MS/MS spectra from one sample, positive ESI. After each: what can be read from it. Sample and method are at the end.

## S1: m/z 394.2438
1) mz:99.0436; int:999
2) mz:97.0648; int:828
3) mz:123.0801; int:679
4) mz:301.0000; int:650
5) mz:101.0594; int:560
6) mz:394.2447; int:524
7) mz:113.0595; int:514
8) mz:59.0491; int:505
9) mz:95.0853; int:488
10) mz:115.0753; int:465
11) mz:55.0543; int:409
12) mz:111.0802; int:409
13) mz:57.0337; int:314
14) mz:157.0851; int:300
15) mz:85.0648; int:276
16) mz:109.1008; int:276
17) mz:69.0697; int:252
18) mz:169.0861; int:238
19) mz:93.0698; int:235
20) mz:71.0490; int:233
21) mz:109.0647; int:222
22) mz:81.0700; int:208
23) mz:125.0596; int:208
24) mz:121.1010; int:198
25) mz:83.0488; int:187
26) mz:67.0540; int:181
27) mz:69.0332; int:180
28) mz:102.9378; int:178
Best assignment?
Ion C18H36NO8+, likely [M+NH4]+ of C18H32O8; structure open. (p = 0.80). Retention 46 s. CE 32.
Peak formulas, by exact mass: 394.2447 C18H36NO8+ precursor; 169.0861 C9H13O3+; 157.0851 C8H13O3+; 125.0596 C7H9O2+; 115.0753 C6H11O2+; 113.0595 C6H9O2+; 111.0802 C7H11O+; 109.1008 C8H13+; 109.0647 C7H9O+; 101.0594 C5H9O2+; 99.0436 C5H7O2+; 97.0648 C6H9O+; 95.0853 C7H11+; 93.0698 C7H9+; 85.0648 C5H9O+; 83.0488 C5H7O+; 81.0700 C6H9+; 71.0490 C4H7O+; 69.0697 C5H9+; 69.0332 C4H5O+; 67.0540 C5H7+; 59.0491 C3H7O+; 57.0337 C3H5O+; 55.0543 C4H7+

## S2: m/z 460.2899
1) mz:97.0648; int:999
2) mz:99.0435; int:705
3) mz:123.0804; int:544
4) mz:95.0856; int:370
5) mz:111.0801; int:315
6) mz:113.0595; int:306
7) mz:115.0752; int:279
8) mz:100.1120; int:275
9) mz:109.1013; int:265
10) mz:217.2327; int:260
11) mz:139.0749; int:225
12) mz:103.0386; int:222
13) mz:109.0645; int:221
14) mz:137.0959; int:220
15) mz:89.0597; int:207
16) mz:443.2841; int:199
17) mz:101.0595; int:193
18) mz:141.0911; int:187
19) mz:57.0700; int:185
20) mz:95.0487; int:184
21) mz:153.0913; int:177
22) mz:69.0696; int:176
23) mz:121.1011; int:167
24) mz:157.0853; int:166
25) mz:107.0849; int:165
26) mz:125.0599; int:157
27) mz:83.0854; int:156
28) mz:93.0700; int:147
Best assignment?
Tentative composition C23H42NO8+. (p = 0.80). Retention 55 s. CE 32.
Peak formulas, by exact mass: 443.2841 C23H41NO7+•; 157.0853 C8H13O3+; 153.0913 C9H13O2+; 141.0911 C8H13O2+; 139.0749 C8H11O2+; 137.0959 C9H13O+; 125.0599 C7H9O2+; 115.0752 C6H11O2+; 113.0595 C6H9O2+; 111.0801 C7H11O+; 109.1013 C8H13+; 109.0645 C7H9O+; 107.0849 C8H11+; 103.0386 C4H7O3+; 101.0595 C5H9O2+; 99.0435 C5H7O2+; 97.0648 C6H9O+; 95.0856 C7H11+; 95.0487 C6H7O+; 93.0700 C7H9+; 89.0597 C4H9O2+; 83.0854 C6H11+; 69.0696 C5H9+; 57.0700 C4H9+

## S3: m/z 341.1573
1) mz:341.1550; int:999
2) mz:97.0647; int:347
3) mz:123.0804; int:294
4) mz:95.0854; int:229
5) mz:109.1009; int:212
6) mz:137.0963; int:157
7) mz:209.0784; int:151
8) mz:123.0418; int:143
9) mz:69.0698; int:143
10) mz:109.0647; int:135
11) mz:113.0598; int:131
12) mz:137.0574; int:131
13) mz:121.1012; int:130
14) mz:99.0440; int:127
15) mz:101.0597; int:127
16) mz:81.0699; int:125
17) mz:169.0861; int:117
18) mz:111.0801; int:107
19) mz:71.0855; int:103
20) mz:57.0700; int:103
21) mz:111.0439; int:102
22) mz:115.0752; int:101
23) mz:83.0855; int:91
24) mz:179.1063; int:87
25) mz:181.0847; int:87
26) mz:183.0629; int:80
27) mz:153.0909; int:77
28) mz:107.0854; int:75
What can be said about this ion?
Ion C15H26NaO7+, likely [M+Na]+ of C15H26O7; structure open. (p = 0.73) The spectrum may be mixed. Retention 41 s. CE 32.
Peak formulas, by exact mass: 341.1550 C15H26NaO7+ precursor; 209.0784 C9H14NaO4+; 183.0629 C7H12NaO4+; 181.0847 C10H13O3+; 179.1063 C11H15O2+; 169.0861 C9H13O3+; 153.0909 C9H13O2+; 137.0963 C9H13O+; 137.0574 C6H10NaO2+; 123.0418 C5H8NaO2+; 115.0752 C6H11O2+; 113.0598 C6H9O2+; 111.0801 C7H11O+; 111.0439 C6H7O2+; 109.1009 C8H13+; 109.0647 C7H9O+; 107.0854 C8H11+; 101.0597 C5H9O2+; 99.0440 C5H7O2+; 97.0647 C6H9O+; 95.0854 C7H11+; 83.0855 C6H11+; 81.0699 C6H9+; 71.0855 C5H11+; 69.0698 C5H9+; 57.0700 C4H9+

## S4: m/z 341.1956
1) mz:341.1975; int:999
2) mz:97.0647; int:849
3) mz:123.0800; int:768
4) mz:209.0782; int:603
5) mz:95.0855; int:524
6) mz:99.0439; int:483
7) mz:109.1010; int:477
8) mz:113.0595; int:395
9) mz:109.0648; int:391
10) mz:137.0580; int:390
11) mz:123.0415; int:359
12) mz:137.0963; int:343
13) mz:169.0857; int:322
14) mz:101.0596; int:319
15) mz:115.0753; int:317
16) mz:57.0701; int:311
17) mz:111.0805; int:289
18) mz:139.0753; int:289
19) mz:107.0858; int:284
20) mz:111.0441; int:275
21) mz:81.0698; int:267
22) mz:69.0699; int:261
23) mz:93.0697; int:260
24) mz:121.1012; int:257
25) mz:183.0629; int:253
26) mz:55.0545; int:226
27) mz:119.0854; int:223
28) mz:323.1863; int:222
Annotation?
Tentative composition C18H29O6+. A better scan would help confirm this. (p = 0.78) The spectrum may be mixed. Retention 55 s. CE 32.
Peak formulas, by exact mass: 341.1975 C18H29O6+ precursor; 323.1863 C18H27O5+; 169.0857 C9H13O3+; 139.0753 C8H11O2+; 137.0963 C9H13O+; 119.0854 C9H11+; 115.0753 C6H11O2+; 113.0595 C6H9O2+; 111.0805 C7H11O+; 111.0441 C6H7O2+; 109.1010 C8H13+; 109.0648 C7H9O+; 107.0858 C8H11+; 101.0596 C5H9O2+; 99.0439 C5H7O2+; 97.0647 C6H9O+; 95.0855 C7H11+; 93.0697 C7H9+; 81.0698 C6H9+; 69.0699 C5H9+; 57.0701 C4H9+; 55.0545 C4H7+

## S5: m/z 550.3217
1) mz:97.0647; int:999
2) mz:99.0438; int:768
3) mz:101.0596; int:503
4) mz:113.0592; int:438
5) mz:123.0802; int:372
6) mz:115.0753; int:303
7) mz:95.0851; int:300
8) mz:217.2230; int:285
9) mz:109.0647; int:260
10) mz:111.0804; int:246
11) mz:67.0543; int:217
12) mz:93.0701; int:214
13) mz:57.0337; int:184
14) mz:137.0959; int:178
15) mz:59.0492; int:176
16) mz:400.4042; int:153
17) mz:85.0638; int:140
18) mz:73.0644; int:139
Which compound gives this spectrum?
Formula candidates: C26H48NO11+ (score 0.53, explains 91%). If C26H48NO11+: fragments: 137.0959 C9H13O+, 115.0753 C6H11O2+, 113.0592 C6H9O2+, 111.0804 C7H11O+, 109.0647 C7H9O+, 101.0596 C5H9O2+, 99.0438 C5H7O2+, 97.0647 C6H9O+, 95.0851 C7H11+, 93.0701 C7H9+, 85.0638 C5H9O+, 73.0644 C4H9O+, 67.0543 C5H7+, 59.0492 C3H7O+, 57.0337 C3H5O+. Retention 46 s. CE 32.

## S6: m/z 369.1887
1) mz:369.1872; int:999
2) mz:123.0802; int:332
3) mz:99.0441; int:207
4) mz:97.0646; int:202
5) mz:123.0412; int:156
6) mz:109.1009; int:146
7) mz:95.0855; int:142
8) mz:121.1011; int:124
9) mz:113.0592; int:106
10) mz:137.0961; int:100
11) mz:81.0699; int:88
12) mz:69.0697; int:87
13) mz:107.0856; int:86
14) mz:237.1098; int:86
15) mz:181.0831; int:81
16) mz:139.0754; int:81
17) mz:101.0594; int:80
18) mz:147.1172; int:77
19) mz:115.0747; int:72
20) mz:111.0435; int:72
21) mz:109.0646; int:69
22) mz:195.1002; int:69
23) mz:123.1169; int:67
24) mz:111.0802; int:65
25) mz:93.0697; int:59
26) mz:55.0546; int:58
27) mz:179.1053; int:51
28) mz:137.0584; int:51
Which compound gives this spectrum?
Tentative composition C17H30NaO7+. This spectrum alone may not be enough to confirm it. (p = 0.51) The spectrum may be mixed. Retention 42 s. CE 32.
Peak formulas, by exact mass: 369.1872 C17H30NaO7+ precursor; 237.1098 C11H18NaO4+; 181.0831 C8H14NaO3+; 179.1053 C11H15O2+; 147.1172 C11H15+; 139.0754 C8H11O2+; 137.0961 C9H13O+; 137.0584 C8H9O2+; 123.0412 C5H8NaO2+; 115.0747 C6H11O2+; 113.0592 C6H9O2+; 111.0802 C7H11O+; 111.0435 C6H7O2+; 109.1009 C8H13+; 109.0646 C7H9O+; 107.0856 C8H11+; 101.0594 C5H9O2+; 99.0441 C5H7O2+; 97.0646 C6H9O+; 95.0855 C7H11+; 93.0697 C7H9+; 81.0699 C6H9+; 69.0697 C5H9+; 55.0546 C4H7+

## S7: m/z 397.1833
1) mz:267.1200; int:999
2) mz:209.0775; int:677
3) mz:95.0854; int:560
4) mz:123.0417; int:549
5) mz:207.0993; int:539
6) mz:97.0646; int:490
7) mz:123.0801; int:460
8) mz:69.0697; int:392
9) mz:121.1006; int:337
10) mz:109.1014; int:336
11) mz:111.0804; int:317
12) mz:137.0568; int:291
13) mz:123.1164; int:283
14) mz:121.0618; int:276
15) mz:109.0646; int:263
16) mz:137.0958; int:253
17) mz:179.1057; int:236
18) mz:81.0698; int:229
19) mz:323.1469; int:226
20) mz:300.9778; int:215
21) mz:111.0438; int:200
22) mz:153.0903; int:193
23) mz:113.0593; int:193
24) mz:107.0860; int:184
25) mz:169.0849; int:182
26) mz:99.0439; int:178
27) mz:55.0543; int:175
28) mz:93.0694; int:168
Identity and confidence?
Ion C18H30NaO8+, likely [M+Na]+ of C18H30O8; structure open. A better scan would help confirm this. (p = 0.86) The spectrum may be mixed. Retention 56 s. CE 32.
Peak formulas, by exact mass: 267.1200 C12H20NaO5+; 209.0775 C9H14NaO4+; 207.0993 C10H16NaO3+; 179.1057 C11H15O2+; 169.0849 C9H13O3+; 153.0903 C9H13O2+; 137.0958 C9H13O+; 137.0568 C6H10NaO2+; 123.0417 C5H8NaO2+; 121.0618 C6H10NaO+; 113.0593 C6H9O2+; 111.0804 C7H11O+; 111.0438 C6H7O2+; 109.1014 C8H13+; 109.0646 C7H9O+; 107.0860 C8H11+; 99.0439 C5H7O2+; 97.0646 C6H9O+; 95.0854 C7H11+; 93.0694 C7H9+; 81.0698 C6H9+; 69.0697 C5H9+; 55.0543 C4H7+

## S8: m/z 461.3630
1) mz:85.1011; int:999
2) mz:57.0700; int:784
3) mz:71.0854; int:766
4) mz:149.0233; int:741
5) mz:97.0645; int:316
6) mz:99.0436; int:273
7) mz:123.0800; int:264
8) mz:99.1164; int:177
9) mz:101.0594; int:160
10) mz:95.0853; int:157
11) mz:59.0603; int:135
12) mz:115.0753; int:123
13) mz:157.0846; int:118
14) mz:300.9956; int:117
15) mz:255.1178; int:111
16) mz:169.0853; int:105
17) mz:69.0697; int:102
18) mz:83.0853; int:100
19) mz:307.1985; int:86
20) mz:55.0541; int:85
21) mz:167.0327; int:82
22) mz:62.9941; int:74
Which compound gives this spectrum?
Tentatively CC(C)CCCCCCCCOC(=O)c1ccccc1C(=O)OCCCCCCCC(C)C or a related isomer (C29H48O4, [M+H]+). Class: Benzene and substituted derivatives. (p = 0.50). Retention 65 s. CE 32.
Peak formulas, by exact mass: 169.0853 C9H13O3+; 167.0327 C8H7O4+; 157.0846 C8H13O3+; 149.0233 C8H5O3+; 115.0753 C6H11O2+; 101.0594 C5H9O2+; 99.1164 C7H15+; 99.0436 C5H7O2+; 97.0645 C6H9O+; 95.0853 C7H11+; 85.1011 C6H13+; 83.0853 C6H11+; 71.0854 C5H11+; 69.0697 C5H9+; 57.0700 C4H9+; 55.0541 C4H7+
Chance of each structure for C29H48O4 [M+H]+: CC(C)CCCCCCCCOC(=O)c1ccccc1C(=O)OCCCCCCCC(C)C: 0.08; 1-O-decyl 2-O-undecyl benzene-1,2-dicarboxylate, CCCCCCCCCCCOC(=O)c1ccccc1C(=O)OCCCCCCCCCC: 0.08; CC(C)CCCCCCCCCCOC(=O)c1ccccc1C(=O)OCCCCCC(C)C: 0.05; 1-O-decyl 2-O-(9-methyldecyl) benzene-1,2-dicarboxylate, CCCCCCCCCCOC(=O)c1ccccc1C(=O)OCCCCCCCCC(C)C: 0.04; 2-O-(8-methylnonyl) 1-O-undecyl benzene-1,2-dicarboxylate, CCCCCCCCCCCOC(=O)c1ccccc1C(=O)OCCCCCCCC(C)C: 0.03; something else: 0.72

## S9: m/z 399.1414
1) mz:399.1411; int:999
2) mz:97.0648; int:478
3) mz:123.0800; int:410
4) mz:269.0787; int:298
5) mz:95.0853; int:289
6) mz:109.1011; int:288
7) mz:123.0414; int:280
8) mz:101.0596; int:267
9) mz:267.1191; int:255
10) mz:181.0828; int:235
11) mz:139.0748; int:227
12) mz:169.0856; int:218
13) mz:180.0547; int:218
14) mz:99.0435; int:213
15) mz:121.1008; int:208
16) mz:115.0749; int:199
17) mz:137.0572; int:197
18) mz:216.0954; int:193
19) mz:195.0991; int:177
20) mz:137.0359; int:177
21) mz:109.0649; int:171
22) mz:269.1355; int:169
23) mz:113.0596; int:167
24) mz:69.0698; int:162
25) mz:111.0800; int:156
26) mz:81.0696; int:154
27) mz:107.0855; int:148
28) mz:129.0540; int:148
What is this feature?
Tentative composition C17H28KO8+. This ion alone may not settle the call. (p = 0.89) The spectrum may be mixed. Retention 42 s. CE 32.
Peak formulas, by exact mass: 399.1411 C17H28KO8+ precursor; 269.0787 C11H18KO5+; 169.0856 C9H13O3+; 139.0748 C8H11O2+; 137.0359 C6H10KO+; 129.0540 C6H9O3+; 115.0749 C6H11O2+; 113.0596 C6H9O2+; 111.0800 C7H11O+; 109.1011 C8H13+; 109.0649 C7H9O+; 107.0855 C8H11+; 101.0596 C5H9O2+; 99.0435 C5H7O2+; 97.0648 C6H9O+; 95.0853 C7H11+; 81.0696 C6H9+; 69.0698 C5H9+

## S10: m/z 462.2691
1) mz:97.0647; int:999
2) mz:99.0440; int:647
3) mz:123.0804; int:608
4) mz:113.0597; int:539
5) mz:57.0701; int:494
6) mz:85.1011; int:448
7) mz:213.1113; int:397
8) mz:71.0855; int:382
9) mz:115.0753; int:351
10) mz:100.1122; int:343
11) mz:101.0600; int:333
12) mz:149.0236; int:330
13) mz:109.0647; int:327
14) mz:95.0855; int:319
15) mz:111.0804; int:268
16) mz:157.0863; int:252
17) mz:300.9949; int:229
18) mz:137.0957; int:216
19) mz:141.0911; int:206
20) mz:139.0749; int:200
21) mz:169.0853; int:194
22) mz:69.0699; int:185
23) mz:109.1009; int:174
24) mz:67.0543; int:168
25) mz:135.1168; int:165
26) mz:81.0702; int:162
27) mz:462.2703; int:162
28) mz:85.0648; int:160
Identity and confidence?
Formula candidates: C22H40NO9+ (score 0.56, explains 96%). If C22H40NO9+: main product ions: 213.1113 C11H17O4+, 169.0853 C9H13O3+, 157.0863 C8H13O3+, 149.0236 C8H5O3+, 141.0911 C8H13O2+, 139.0749 C8H11O2+, 137.0957 C9H13O+, 135.1168 C10H15+, 115.0753 C6H11O2+, 113.0597 C6H9O2+, 111.0804 C7H11O+, 109.1009 C8H13+, 109.0647 C7H9O+, 101.0600 C5H9O2+, 99.0440 C5H7O2+, 97.0647 C6H9O+, 95.0855 C7H11+, 85.1011 C6H13+, 85.0648 C5H9O+, 81.0702 C6H9+, 71.0855 C5H11+, 69.0699 C5H9+, 67.0543 C5H7+, 57.0701 C4H9+. Retention 51 s. CE 32.

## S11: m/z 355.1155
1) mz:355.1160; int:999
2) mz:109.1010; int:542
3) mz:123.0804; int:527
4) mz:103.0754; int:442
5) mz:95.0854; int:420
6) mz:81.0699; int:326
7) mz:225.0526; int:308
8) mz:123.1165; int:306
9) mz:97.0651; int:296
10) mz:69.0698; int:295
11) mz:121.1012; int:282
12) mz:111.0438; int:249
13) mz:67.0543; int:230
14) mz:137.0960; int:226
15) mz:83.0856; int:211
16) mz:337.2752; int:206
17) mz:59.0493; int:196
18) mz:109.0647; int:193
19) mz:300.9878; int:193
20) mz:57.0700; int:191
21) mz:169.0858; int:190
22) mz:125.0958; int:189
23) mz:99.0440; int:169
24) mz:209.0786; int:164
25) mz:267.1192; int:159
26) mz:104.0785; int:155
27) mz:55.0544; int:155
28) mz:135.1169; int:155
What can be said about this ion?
Tentative composition C15H24KO7+. This ion alone may not settle the call. (p = 0.73) The spectrum may be mixed. Retention 43 s. CE 32.
Peak formulas, by exact mass: 355.1160 C15H24KO7+ precursor; 225.0526 C9H14KO4+; 169.0858 C9H13O3+; 137.0960 C9H13O+; 135.1169 C10H15+; 125.0958 C8H13O+; 111.0438 C6H7O2+; 109.1010 C8H13+; 109.0647 C7H9O+; 103.0754 C5H11O2+; 99.0440 C5H7O2+; 97.0651 C6H9O+; 95.0854 C7H11+; 83.0856 C6H11+; 81.0699 C6H9+; 69.0698 C5H9+; 67.0543 C5H7+; 59.0493 C3H7O+; 57.0700 C4H9+; 55.0544 C4H7+

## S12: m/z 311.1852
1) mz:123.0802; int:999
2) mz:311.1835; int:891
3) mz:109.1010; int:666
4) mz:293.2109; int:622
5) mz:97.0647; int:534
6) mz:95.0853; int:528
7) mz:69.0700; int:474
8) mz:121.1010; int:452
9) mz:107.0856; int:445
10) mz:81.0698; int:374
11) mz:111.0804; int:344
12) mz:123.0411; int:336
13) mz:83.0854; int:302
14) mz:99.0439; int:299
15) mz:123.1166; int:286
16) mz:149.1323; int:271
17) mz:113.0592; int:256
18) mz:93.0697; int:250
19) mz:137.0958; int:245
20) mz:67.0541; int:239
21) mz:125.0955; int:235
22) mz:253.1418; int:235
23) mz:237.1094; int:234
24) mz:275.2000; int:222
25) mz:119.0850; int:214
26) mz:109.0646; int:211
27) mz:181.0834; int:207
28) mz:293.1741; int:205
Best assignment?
Tentative composition C15H28NaO5+. (p = 0.50) The spectrum may be mixed. Retention 41 s. CE 32.
Peak formulas, by exact mass: 311.1835 C15H28NaO5+ precursor; 237.1094 C11H18NaO4+; 181.0834 C8H14NaO3+; 149.1323 C11H17+; 137.0958 C9H13O+; 125.0955 C8H13O+; 123.0411 C5H8NaO2+; 119.0850 C9H11+; 113.0592 C6H9O2+; 111.0804 C7H11O+; 109.1010 C8H13+; 109.0646 C7H9O+; 107.0856 C8H11+; 99.0439 C5H7O2+; 97.0647 C6H9O+; 95.0853 C7H11+; 93.0697 C7H9+; 83.0854 C6H11+; 81.0698 C6H9+; 69.0700 C5H9+; 67.0541 C5H7+

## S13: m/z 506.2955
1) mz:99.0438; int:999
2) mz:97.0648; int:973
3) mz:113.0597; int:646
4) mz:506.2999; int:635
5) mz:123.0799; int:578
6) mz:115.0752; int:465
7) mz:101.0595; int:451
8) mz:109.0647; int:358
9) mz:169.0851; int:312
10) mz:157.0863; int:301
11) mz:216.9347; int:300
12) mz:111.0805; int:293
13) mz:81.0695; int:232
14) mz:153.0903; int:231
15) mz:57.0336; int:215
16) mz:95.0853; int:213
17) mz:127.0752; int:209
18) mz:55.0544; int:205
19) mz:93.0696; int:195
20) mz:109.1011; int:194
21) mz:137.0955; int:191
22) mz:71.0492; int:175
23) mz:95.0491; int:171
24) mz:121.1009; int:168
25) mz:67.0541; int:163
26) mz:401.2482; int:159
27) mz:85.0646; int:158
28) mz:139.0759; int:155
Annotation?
Formula candidates: C24H44NO10+ (score 0.50, explains 95%). If C24H44NO10+: assigned ions: 169.0851 C9H13O3+, 157.0863 C8H13O3+, 153.0903 C9H13O2+, 139.0759 C8H11O2+, 137.0955 C9H13O+, 127.0752 C7H11O2+, 115.0752 C6H11O2+, 113.0597 C6H9O2+, 111.0805 C7H11O+, 109.1011 C8H13+, 109.0647 C7H9O+, 101.0595 C5H9O2+, 99.0438 C5H7O2+, 97.0648 C6H9O+, 95.0853 C7H11+, 95.0491 C6H7O+, 93.0696 C7H9+, 85.0646 C5H9O+, 81.0695 C6H9+, 71.0492 C4H7O+, 67.0541 C5H7+, 57.0336 C3H5O+, 55.0544 C4H7+. Retention 52 s. CE 32.

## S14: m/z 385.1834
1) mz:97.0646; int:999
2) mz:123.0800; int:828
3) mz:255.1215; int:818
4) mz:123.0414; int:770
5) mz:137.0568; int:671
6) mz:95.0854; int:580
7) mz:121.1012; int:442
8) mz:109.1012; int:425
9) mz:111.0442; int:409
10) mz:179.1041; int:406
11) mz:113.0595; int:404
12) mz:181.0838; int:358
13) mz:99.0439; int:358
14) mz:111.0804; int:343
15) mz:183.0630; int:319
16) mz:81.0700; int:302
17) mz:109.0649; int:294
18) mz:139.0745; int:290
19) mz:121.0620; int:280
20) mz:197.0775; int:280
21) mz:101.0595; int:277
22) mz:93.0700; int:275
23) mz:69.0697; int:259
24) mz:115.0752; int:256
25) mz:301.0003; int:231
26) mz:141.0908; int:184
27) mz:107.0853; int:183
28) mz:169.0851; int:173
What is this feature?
Formula candidates: C17H30NaO8+ (score 0.21, explains 100%). By mass alone: 109.1012 C8H13+, 107.0853 C8H11+, 95.0854 C7H11+, 93.0700 C7H9+, 81.0700 C6H9+, 69.0697 C5H9+. The spectrum may be mixed. Retention 41 s. CE 32.

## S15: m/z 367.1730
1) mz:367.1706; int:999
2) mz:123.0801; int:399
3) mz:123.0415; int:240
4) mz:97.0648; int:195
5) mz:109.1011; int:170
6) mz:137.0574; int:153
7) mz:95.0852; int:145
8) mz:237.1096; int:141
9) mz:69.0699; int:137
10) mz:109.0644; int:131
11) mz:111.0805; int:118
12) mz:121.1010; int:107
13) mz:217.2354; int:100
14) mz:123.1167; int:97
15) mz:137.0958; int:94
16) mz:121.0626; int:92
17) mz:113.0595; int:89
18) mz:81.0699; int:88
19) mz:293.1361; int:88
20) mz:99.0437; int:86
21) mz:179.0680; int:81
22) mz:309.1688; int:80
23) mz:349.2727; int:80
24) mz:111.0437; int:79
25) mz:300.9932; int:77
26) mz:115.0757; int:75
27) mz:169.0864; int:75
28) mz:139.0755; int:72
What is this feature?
Ion C17H28NaO7+, likely [M+Na]+ of C17H28O7; structure open. This ion alone may not settle the call. (p = 0.74) The spectrum may be mixed. Retention 47 s. CE 32.
Peak formulas, by exact mass: 367.1706 C17H28NaO7+ precursor; 237.1096 C11H18NaO4+; 179.0680 C8H12NaO3+; 169.0864 C9H13O3+; 139.0755 C8H11O2+; 137.0958 C9H13O+; 137.0574 C6H10NaO2+; 123.0415 C5H8NaO2+; 121.0626 C6H10NaO+; 115.0757 C6H11O2+; 113.0595 C6H9O2+; 111.0805 C7H11O+; 111.0437 C6H7O2+; 109.1011 C8H13+; 109.0644 C7H9O+; 99.0437 C5H7O2+; 97.0648 C6H9O+; 95.0852 C7H11+; 81.0699 C6H9+; 69.0699 C5H9+

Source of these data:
Sample origin: Mus musculus
Acquired on: Thermo Q Exactive HF hybrid Orbitrap
Medium: standard chow diet
Material: liver
Project: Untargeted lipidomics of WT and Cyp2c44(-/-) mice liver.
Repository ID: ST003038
